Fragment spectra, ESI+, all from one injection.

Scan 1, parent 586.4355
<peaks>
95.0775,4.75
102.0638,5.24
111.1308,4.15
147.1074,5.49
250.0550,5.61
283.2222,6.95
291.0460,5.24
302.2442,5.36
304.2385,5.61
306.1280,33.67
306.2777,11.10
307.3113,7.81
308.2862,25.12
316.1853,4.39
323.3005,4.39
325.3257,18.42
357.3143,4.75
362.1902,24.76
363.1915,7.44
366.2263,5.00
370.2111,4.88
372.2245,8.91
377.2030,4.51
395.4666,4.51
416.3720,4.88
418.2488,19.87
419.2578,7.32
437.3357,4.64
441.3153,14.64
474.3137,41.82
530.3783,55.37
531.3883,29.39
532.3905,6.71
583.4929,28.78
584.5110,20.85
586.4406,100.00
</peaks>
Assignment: By mass alone: 102.0638 C3H8N3O+. No formula scored well. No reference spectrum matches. tR 34.7 min.

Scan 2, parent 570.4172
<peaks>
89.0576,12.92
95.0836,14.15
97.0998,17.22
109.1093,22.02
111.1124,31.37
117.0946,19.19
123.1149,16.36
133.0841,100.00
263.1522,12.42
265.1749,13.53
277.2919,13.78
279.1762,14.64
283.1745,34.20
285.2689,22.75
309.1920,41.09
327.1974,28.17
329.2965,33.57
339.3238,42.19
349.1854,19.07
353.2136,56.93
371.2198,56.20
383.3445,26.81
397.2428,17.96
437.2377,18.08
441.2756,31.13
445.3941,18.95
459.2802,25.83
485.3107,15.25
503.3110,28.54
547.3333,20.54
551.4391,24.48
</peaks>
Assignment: By mass alone: 97.0998 C7H13+, 89.0576 C4H9O2+. No formula scored well. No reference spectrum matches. tR 32.4 min.

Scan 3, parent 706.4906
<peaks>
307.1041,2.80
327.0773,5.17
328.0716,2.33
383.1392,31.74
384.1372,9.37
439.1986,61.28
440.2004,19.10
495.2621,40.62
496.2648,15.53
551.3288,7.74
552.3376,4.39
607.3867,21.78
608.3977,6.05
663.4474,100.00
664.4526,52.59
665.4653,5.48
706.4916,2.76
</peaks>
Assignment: Ranked ion formulas (unconfirmed): C40H68NO9+ (90% of fragment height). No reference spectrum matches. tR 33.8 min.

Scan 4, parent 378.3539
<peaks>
97.0946,13.66
101.0532,4.64
103.0731,54.00 (C5H11O2+)
104.0743,2.35
106.0649,2.07
111.1162,12.42 (C8H15+)
112.1172,3.59
113.1307,14.03 (C8H17+)
131.1083,3.04
133.0844,2.25
143.1029,2.39
169.1931,4.88 (C12H25+)
213.2179,2.94
271.2627,100.00
272.2621,22.35
297.2240,2.53
323.2693,2.85
329.2997,37.40 (C20H41O3+ loss of CH7NO)
330.3103,6.49
331.3504,2.85
361.3291,31.74 (C21H45O4+ loss of NH3)
362.3248,5.11 (C20H44NO4+ loss of CH4)
363.3124,2.30
367.0954,2.16
376.2659,6.35
</peaks>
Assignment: Ion C21H48NO4+, likely [M+NH4]+ of C21H44O4; structure open. Estimated probability 0.95. tR 33.0 min.

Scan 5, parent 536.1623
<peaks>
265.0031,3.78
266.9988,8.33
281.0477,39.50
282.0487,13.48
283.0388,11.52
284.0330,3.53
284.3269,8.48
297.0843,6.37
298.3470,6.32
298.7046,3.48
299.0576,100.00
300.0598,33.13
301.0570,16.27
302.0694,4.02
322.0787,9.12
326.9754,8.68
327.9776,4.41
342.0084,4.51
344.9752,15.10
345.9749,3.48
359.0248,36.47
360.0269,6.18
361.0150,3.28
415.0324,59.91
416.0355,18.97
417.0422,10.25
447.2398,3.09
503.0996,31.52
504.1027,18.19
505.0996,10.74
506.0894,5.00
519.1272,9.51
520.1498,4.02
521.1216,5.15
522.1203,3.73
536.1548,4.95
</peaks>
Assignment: Likely siloxane background ion. This scan alone may not settle the call. Estimated probability 0.84. tR 32.9 min.

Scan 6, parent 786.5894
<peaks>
107.0767,5.00
133.0838,5.44 (C6H13O3+)
270.2912,5.44
276.7281,7.79
311.2944,100.00 (C20H39O2+)
311.9651,4.56
312.0891,3.53
312.2988,33.23
313.3222,12.94
315.0373,4.85
327.7601,8.38
354.2076,7.06
355.3085,6.47
363.2290,5.15 (C25H31O2+)
366.3116,3.68
380.2963,4.56
383.3781,4.71
438.1942,3.82
443.5096,4.56
444.3812,3.68
476.3142,4.26
503.3125,4.56
505.5356,4.12
542.3537,4.12 (C25H52NO11+)
570.0601,6.18
575.4716,4.85
673.4252,5.29
709.5549,4.41
749.0668,3.68
765.7794,3.68
769.5627,24.12 (C40H81O13+ loss of NH3)
770.5515,8.38 (C39H80NO13+ loss of CH4)
771.5946,13.67
772.5685,11.61 (C39H82NO13+ loss of CH2)
773.6245,5.00
786.5867,64.55 (precursor)
</peaks>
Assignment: Best ion formula, uncertain: C40H84NO13+. This scan alone may not settle the call. Estimated probability 0.56. tR 33.2 min.
Chance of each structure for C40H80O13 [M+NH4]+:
- CCCCCCCCCCCCCCCCCC(=O)OCCOCCOCCOCCOCCOCCOCCOCCOCCOCCOCCO 0.25
- something else 0.75

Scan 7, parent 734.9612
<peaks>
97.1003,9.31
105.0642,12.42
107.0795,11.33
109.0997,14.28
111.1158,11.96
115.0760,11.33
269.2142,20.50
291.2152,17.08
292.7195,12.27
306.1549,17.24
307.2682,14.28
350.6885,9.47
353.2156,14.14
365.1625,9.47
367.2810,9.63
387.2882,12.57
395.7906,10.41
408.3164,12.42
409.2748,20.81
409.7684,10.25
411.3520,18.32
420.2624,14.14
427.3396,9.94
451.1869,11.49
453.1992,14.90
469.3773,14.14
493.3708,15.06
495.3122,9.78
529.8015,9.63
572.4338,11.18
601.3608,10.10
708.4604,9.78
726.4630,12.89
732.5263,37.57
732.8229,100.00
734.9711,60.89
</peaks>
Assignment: By mass alone: 111.1158 C8H15+, 107.0795 C3H11N2O2+, 97.1003 C7H13+. No formula scored well. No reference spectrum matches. tR 31.9 min.

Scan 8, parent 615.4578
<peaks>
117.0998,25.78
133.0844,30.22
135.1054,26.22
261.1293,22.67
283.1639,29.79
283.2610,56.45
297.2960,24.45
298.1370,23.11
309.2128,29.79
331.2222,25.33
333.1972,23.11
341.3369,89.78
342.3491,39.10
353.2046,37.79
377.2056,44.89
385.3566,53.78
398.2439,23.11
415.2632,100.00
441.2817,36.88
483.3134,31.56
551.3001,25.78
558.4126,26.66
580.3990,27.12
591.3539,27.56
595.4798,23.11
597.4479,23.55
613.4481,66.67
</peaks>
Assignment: Losses from the precursor: H2O to 597.4479. By mass alone: 117.0998 C5H13N2O+. No formula scored well. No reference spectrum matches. tR 34.7 min.

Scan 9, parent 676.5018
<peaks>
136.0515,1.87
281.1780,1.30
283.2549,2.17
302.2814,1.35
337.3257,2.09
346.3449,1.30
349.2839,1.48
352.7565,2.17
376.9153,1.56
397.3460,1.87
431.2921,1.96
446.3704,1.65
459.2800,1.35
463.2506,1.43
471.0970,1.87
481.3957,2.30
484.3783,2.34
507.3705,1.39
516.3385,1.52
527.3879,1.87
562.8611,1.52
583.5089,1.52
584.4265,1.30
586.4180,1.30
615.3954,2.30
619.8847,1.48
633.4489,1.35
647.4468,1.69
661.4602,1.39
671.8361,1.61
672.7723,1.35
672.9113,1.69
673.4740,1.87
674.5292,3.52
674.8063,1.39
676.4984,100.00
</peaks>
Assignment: Best ion formula, uncertain: C34H71NNaO10+. Another ion of the same compound would help confirm this. tR 33.4 min.

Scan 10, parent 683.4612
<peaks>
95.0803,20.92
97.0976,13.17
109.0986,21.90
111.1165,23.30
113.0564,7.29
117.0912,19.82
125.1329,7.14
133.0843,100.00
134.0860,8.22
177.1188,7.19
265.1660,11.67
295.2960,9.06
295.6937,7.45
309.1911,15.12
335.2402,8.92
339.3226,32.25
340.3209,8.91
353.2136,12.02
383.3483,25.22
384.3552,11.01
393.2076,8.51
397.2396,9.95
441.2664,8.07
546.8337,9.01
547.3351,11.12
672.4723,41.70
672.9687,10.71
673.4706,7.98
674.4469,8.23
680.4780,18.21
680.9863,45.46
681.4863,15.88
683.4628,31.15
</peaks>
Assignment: By mass alone: 125.1329 C9H17+, 111.1165 C8H15+. No formula scored well. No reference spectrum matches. tR 32.0 min.

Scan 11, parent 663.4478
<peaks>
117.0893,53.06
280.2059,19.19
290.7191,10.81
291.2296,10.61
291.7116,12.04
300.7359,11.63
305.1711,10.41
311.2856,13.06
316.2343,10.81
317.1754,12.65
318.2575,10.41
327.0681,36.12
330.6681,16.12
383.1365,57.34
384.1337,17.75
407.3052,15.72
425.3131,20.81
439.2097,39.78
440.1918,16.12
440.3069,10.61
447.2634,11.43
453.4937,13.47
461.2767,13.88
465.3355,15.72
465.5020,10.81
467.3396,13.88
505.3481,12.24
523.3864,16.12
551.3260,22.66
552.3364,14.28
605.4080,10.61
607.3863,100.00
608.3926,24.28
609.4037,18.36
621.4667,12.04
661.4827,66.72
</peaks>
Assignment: Best ion formula, uncertain: C42H64O4P+. This scan alone may not settle the call. tR 33.7 min.

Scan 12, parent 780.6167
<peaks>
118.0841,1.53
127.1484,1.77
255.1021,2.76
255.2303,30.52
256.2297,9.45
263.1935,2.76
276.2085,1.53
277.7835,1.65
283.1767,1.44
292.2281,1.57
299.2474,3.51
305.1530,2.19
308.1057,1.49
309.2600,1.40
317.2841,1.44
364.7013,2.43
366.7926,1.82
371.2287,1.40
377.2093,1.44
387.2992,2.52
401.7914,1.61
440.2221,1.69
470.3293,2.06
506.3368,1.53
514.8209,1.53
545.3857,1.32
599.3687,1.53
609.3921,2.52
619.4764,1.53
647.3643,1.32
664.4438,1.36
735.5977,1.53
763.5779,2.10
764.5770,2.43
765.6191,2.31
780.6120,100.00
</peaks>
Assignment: By mass alone: 127.1484 C9H19+, 118.0841 C5H12NO2+. No formula scored well. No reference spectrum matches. tR 33.8 min.

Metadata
Species: Bacillus velezensis
Mass spectrometer: micrOTOF-Q II
Preparation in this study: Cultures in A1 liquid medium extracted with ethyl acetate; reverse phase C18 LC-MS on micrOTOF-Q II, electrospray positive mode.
Sample metadata: insecticidal activity class: C; extract: ethyl acetate; material: bacterial culture extract; medium: A1 liquid medium; method: C18 reverse phase, ESI positive, micrOTOF-Q II
Study: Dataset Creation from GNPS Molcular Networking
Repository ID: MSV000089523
